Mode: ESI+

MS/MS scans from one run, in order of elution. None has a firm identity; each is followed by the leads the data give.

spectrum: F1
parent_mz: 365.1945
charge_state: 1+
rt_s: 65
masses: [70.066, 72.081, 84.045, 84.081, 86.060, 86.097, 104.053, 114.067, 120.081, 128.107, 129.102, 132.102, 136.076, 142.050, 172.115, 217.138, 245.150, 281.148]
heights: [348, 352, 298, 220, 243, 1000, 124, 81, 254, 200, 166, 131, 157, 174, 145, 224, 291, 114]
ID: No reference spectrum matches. No formula scored well. Fragments with one fitting formula: 86.097 C5H12N+, 72.081 C4H10N+, 70.066 C4H8N+. Commonly read as 86.097 (leucine or isoleucine immonium), 70.066 (proline immonium), though other structures fit.

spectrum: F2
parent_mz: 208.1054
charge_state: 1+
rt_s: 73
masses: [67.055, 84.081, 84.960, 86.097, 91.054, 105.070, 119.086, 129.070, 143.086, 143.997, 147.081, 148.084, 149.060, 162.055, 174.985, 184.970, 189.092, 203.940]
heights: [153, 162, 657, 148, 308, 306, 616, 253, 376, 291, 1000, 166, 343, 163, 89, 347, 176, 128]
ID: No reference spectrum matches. No formula scored well. Fragments with one fitting formula: 86.097 C5H12N+, 84.081 C5H10N+, 67.055 C5H7+. Commonly read as 84.081 (lysine or pipecolate immonium), though other structures fit.

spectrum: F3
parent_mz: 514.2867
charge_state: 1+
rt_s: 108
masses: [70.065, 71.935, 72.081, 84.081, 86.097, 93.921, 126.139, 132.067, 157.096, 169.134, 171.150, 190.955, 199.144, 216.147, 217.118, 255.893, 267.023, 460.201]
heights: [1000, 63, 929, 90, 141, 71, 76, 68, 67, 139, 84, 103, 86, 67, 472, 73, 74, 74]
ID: Ion C23H40N5O8+, likely [M+H]+ of C23H39N5O8; structure open. This scan alone may not settle the call. (p = 0.87)

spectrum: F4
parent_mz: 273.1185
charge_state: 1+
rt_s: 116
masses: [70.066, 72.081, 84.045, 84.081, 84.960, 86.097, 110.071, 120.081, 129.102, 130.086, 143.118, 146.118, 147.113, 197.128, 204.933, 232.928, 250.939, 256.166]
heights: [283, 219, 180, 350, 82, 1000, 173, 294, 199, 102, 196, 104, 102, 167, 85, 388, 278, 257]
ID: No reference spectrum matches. No formula scored well. Fragments with one fitting formula: 120.081 C8H10N+, 86.097 C5H12N+, 84.081 C5H10N+. Commonly read as 120.081 (phenylalanine immonium), 86.097 (leucine or isoleucine immonium), 84.081 (lysine or pipecolate immonium), though other structures fit.

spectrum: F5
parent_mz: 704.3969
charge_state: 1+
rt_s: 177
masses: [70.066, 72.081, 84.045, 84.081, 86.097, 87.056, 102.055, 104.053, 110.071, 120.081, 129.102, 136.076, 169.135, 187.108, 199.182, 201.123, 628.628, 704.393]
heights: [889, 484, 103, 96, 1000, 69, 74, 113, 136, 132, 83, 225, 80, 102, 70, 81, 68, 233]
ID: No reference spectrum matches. No formula scored well. Fragments with one fitting formula: 86.097 C5H12N+, 72.081 C4H10N+, 70.066 C4H8N+. Commonly read as 86.097 (leucine or isoleucine immonium), 70.066 (proline immonium), though other structures fit.

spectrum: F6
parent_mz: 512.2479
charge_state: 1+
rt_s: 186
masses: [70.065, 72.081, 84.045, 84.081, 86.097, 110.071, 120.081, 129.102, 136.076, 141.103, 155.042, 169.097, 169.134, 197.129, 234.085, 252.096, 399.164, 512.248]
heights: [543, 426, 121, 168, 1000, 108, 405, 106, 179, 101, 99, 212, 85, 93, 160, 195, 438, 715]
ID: Ion formula probably C24H35N5NaO6+. (p = 0.70)

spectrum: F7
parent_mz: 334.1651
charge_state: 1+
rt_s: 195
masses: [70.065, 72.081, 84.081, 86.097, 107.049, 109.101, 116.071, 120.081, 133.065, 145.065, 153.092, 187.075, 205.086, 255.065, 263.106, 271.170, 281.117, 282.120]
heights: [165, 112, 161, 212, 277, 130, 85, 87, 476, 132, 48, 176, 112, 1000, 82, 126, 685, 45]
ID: Ion formula probably C18H24NO5+. This scan alone may not settle the call. (p = 0.89)

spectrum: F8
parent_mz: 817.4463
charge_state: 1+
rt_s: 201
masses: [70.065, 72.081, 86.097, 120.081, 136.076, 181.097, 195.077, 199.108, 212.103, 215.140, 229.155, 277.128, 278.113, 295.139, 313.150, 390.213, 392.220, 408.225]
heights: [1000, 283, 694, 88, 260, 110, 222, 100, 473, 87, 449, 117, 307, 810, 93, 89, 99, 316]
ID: Ion formula probably C39H61N8O11+. (p = 0.56)

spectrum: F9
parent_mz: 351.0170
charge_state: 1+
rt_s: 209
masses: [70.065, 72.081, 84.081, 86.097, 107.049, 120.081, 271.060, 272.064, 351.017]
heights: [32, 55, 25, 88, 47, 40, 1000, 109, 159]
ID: Ion C15H11O8S+, likely [M+H]+ of C15H10O8S; structure open. (p = 0.71)

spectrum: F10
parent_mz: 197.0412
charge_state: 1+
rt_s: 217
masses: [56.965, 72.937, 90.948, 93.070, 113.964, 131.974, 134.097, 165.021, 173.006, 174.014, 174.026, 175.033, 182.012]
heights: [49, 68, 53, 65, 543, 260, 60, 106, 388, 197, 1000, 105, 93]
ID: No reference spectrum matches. No formula scored well.

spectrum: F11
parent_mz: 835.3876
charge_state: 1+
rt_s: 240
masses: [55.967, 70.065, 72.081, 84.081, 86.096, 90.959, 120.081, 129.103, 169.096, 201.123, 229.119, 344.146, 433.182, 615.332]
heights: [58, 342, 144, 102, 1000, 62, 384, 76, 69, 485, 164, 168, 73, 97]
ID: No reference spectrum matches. No formula scored well. Fragments with one fitting formula: 120.081 C8H10N+, 86.096 C5H12N+, 70.065 C4H8N+. Commonly read as 120.081 (phenylalanine immonium), 86.096 (leucine or isoleucine immonium), 70.065 (proline immonium), though other structures fit.

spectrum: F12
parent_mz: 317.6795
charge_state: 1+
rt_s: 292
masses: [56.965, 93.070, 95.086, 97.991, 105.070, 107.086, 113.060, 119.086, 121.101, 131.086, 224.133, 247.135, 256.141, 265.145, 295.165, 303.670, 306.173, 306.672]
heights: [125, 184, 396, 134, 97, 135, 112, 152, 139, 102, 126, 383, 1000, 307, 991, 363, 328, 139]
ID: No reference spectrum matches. No formula scored well. Fragments with one fitting formula: 107.086 C8H11+, 95.086 C7H11+, 93.070 C7H9+.

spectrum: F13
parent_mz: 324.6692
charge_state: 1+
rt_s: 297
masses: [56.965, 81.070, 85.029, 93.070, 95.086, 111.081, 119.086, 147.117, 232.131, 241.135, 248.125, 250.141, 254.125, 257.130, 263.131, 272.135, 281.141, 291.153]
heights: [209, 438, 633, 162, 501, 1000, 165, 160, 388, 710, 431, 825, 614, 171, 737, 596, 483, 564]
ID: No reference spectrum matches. No formula scored well. Fragments with one fitting formula: 111.081 C7H11O+, 95.086 C7H11+, 85.029 C4H5O2+.

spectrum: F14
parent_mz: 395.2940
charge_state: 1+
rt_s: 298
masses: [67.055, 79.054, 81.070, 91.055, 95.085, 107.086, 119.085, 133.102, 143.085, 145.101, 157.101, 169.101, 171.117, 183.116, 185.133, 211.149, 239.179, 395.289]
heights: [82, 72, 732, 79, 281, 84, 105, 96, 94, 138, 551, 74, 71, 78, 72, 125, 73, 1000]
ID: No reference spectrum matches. Formula candidates: C27H39O2+ 0.86. Fragments with one fitting formula: 157.101 C12H13+, 95.085 C7H11+, 81.070 C6H9+.

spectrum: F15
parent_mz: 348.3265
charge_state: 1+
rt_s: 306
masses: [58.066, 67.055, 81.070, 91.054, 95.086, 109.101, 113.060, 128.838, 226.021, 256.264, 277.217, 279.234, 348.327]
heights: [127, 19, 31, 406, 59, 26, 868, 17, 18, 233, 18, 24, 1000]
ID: Ion C23H42NO+, likely [M]+ of C23H42NO; structure open.

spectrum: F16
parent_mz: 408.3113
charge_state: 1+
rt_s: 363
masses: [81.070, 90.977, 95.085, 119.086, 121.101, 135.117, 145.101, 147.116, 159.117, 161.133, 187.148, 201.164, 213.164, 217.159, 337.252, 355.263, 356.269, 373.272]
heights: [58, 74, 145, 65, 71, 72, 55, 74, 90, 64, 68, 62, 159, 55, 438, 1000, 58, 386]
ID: Tentatively 7alpha-hydroxy-3-oxo-5beta-cholan-24-oate, CC(CCC(=O)O)C1CCC2C3C(O)CC4CC(=O)CCC4(C)C3CCC12C or a related isomer (C24H38O4, [M+NH4]+). (p = 0.66).
Candidates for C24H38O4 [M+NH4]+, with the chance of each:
- Apocholic acid, CC(CCC(=O)O)C1CCC2=C3CCC4CC(O)CCC4(C)C3CC(O)C21C: 30%
- 7alpha-hydroxy-3-oxo-5beta-cholan-24-oate, CC(CCC(=O)O)C1CCC2C3C(O)CC4CC(=O)CCC4(C)C3CCC12C: 12%
- other: 58%

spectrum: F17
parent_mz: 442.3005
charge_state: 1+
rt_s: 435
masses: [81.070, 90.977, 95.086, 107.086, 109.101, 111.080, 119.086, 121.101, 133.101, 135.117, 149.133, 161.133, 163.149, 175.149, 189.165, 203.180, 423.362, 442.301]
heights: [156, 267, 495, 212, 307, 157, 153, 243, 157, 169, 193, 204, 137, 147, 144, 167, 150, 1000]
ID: Ion formula probably C26H42NaO4+. The selected precursor is its M+1 isotope peak. (p = 0.65)
